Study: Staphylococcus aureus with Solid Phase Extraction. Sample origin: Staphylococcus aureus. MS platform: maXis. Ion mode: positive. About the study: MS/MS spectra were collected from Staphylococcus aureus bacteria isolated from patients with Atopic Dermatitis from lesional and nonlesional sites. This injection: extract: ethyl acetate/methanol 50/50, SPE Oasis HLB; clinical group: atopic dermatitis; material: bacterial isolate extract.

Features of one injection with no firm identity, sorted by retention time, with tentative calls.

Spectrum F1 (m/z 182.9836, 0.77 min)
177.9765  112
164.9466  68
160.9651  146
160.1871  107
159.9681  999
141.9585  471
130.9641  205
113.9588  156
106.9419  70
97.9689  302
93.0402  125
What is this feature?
Reads as inorganic or metal-containing ion. (p = 0.80)

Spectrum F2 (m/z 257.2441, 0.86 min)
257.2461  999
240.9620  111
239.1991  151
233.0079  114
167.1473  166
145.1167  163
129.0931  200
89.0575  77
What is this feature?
Tentative composition C16H33O2+. A better scan would help confirm this.

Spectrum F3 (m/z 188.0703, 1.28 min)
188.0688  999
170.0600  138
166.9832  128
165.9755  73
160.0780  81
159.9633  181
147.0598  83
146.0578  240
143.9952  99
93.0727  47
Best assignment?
The ion is C11H10NO2+.
